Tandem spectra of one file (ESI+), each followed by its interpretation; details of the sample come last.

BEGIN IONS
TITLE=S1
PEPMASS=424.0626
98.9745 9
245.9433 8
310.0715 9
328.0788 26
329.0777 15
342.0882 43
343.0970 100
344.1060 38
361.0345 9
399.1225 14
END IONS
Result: Precursor loses SO3 to 344.1060. Tentative formulas, best first: C17H18N3O6S2+ 0.15. tR 176 s.

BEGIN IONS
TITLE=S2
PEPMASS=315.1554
105.0305 4
139.0715 2
149.0585 100 C9H9O2+
150.0619 14
256.1294 2
277.9790 2
284.1379 5
286.1511 4
293.9969 2
315.1512 21
END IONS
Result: C19H23O4+; most likely C19H22O4 as [M+H]+. No structure assigned. A better scan would help confirm this. (p = 0.81). tR 191 s.
Possible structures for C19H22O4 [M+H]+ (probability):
Oc1ccc2cc1-c1cc(ccc1O)CCC(O)CC(O)CC2 0.25
something else 0.75

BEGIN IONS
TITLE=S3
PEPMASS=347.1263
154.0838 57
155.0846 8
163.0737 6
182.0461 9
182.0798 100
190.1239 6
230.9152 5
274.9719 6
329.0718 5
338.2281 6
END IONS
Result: Tentative formulas, best first: C17H20ClN4O2+ 0.14. tR 205 s.

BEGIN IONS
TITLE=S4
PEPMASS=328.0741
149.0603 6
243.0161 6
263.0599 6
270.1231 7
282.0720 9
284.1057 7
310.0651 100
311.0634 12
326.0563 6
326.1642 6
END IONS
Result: Tentative formulas, best first: C10H15N3NaO8+ 0.62. If right, neutral C10H15N3O8, [M+Na]+. Assuming C10H15N3NaO8+: peaks explained: 310.0651 C10H13N3NaO7+, 149.0603 C9H9O2+. tR 213 s.

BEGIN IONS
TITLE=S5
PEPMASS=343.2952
105.0298 9 C2H5N2O3+
117.0170 9
163.0733 100 C10H11O2+
164.0748 17
240.2303 51 C15H30NO+
260.0276 8
271.1649 8
297.1157 6
308.0418 8
326.0751 8
END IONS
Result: Ion formula C19H39N2O3+; adduct and structure open. Class: Carboxylic acids and derivatives. A better scan would help confirm this. (p = 0.94). tR 220 s.

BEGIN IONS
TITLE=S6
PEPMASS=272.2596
99.1122 8
134.9987 8
199.0621 9
236.1726 10
239.0445 10
254.2488 100 C16H32NO+ (loss of H2O)
255.2452 8
256.2620 13
266.8904 10
272.2561 35 C16H34NO2+ precursor
END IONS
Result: Ion formula probably C16H34NO2+. (p = 0.68). tR 231 s.

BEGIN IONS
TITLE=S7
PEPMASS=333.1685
105.0279 12
148.9404 7
149.0560 100 C7H10NaO2+
150.0592 30
163.0382 8 C9H7O3+
241.8787 12
245.0368 7
300.9068 9
329.2068 10
333.1669 39 C17H26NaO5+ precursor
END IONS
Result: Ion formula probably C17H26NaO5+. This ion alone may not settle the call. (p = 0.70). tR 231 s.

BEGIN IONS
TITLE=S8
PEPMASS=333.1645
106.0319 5
117.9908 4
149.0572 100 C7H10NaO2+
150.0583 11
173.1004 4
285.0084 4
288.0030 4
302.8817 4
315.1143 4
331.2283 8
END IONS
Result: Ion formula probably C17H26NaO5+. This ion alone may not settle the call. (p = 0.69). tR 232 s.

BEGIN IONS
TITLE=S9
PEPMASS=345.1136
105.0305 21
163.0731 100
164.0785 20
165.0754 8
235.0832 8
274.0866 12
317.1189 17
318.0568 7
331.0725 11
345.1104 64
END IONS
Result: Precursor loses CO to 317.1189. tR 248 s.

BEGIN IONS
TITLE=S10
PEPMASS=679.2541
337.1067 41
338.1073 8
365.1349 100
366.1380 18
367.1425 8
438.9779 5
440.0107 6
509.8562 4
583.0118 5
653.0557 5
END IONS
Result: Tentative formulas, best first: C40H39O10+ 0.32. tR 253 s.

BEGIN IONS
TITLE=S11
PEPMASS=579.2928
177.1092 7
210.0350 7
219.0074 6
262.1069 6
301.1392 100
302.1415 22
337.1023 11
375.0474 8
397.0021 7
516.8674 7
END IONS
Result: Ion formula probably C32H44NaO8+. A better scan would help confirm this. (p = 0.88). tR 282 s.

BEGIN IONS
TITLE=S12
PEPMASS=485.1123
85.0955 3
159.0471 4 C7H11O2S+
163.0712 3
195.0982 3
223.0582 3
227.1361 5
240.0561 3
337.0988 4
430.1825 4
485.1141 100 C23H21F3N2NaO3S+ precursor
END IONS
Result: Ion formula C23H21F3N2NaO3S+; adduct and structure open. This ion alone may not settle the call. (p = 0.90). tR 305 s.

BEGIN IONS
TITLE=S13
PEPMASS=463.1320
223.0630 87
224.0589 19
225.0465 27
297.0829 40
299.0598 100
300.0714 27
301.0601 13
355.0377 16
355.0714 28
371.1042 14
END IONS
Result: Ion formula probably C23H22F3N2O3S+. A better scan would help confirm this. (p = 0.72). tR 306 s.

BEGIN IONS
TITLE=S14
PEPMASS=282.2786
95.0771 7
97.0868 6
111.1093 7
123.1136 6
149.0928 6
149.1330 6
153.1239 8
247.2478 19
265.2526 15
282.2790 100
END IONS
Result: Ion formula probably C18H36NO+. tR 313 s.

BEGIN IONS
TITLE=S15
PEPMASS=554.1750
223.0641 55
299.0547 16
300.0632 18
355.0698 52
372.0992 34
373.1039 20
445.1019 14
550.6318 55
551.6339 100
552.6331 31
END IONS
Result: Likely siloxane background ion. A better scan would help confirm this. (p = 0.91). tR 326 s.

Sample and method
Sample origin: Homo sapiens
Mass spectrometer: maXis
Run type: standard
Project: DrugMetabolism
MassIVE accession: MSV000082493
